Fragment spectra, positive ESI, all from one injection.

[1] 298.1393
**major (over 30%)** 116.0708 [C5H10NO2+ (loss of C8H10N2O3)]
**moderate (5 to 30%)** 70.0654 [C4H8N+], 86.0965 [C5H12N+], 155.0816 [C7H11N2O2+ (loss of C6H9NO3)]
**minor (up to 5%)** 72.0810, 84.0444 [C4H6NO+], 84.0808 [C5H10N+], 110.0714, 117.0740, 120.0812, 129.1025, 136.0761, 156.0768, 157.1337, 183.0767, 185.0538, 185.1286, 187.1082, 298.1369 [precursor]
Call: Best ion formula, uncertain: C13H20N3O5+. Elutes at 45 s.
Candidates, with the chance of each: Glu-Ala-Pro, CC(NC(=O)C(N)CCC(=O)O)C(=O)N1CCCC1C(=O)O as [M+H-H2O]+, p=12% | CC(NC(=O)C1CCC(=O)N1)C(=O)N1CCCC1C(=O)O as [M+H]+ (in silico), p=5% | something else, p=83%

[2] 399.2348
**major (over 30%)** 70.0654 [C4H8N+], 72.0810 [C4H10N+], 84.0809 [C5H10N+], 86.0965 [C5H12N+], 110.0714 [C5H8N3+], 116.0708 [C5H10NO2+], 127.0868 [C6H11N2O+], 129.1025 [C6H13N2O+], 158.0924 [C6H12N3O2+], 175.1192 [C6H15N4O2+], 197.1289 [C10H17N2O2+], 285.1345 [C15H17N4O2+ (loss of C2H14N2O3)], 399.2349 [precursor]
**moderate (5 to 30%)** 60.0560, 74.0603 [C3H8NO+], 84.0444 [C4H6NO+], 88.0393 [C3H6NO2+], 102.0552 [C4H8NO2+], 112.0872 [C5H10N3+], 115.0867 [C5H11N2O+], 120.0810 [C8H10N+], 129.0660 [C5H9N2O2+], 136.0761 [C8H10NO+], 155.0817 [C7H11N2O2+], 156.0769 [C6H10N3O2+], 166.0613 [C7H8N3O2+], 173.0922 [C7H13N2O3+], 183.1132 [C9H15N2O2+], 183.1499 [C10H19N2O+], 187.1079 [C8H15N2O3+], 212.1184 [C13H14N3+ (loss of C4H17N3O5)], 213.1230, 257.1396, 268.1075, 286.1379, 288.1195
Call: C17H31N6O5+; most likely C17H30N6O5 as [M+H]+. No structure assigned. Elutes at 46 s.

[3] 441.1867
**major (over 30%)** 70.0654 [C4H8N+], 116.0708 [C5H10NO2+], 178.0865 [C10H12NO2+], 321.1446 [C16H21N2O5+ (loss of C4H8O4)]
**moderate (5 to 30%)** 72.0810 [C4H10N+], 84.0446 [C4H6NO+], 84.0810 [C5H10N+], 85.0286 [C4H5O2+], 86.0965 [C5H12N+], 110.0714, 114.0551 [C5H8NO2+], 120.0810 [C8H10N+], 121.0651 [C8H9O+], 127.0869 [C6H11N2O+], 129.1026 [C6H13N2O+], 130.0500 [C5H8NO3+], 136.0760 [C8H10NO+], 147.0446 [C9H7O2+], 150.0914 [C9H12NO+], 160.0756 [C10H10NO+], 166.0534 [C11H6N2+•], 179.0898, 211.1058, 253.1523, 279.1342 [C14H19N2O4+ (loss of C6H10O5)], 322.1479
**minor (up to 5%)** 60.0449, 71.0688, 86.0602, 101.0711 [C4H9N2O+], 102.0551 [C4H8NO2+], 126.0554 [C6H8NO2+], 128.1073 [C7H14NO+], 212.1286 [C11H18NO3+], 231.0974 [C9H15N2O5+], 280.1179 [C14H18NO5+ (loss of C6H11NO4)]
Call: C20H29N2O9+; most likely C20H28N2O9 as [M+H]+. No structure assigned. Class: Carboxylic acids and derivatives. Elutes at 48 s.

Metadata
Source: Prevotella disiens
MS platform: Q Exactive
Preparation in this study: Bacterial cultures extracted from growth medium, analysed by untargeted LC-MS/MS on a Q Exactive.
Sample metadata: treatment: bile acids added; strain: G000613345 | Prevotella disiens A022; material: bacterial culture; time: 72 h
Title: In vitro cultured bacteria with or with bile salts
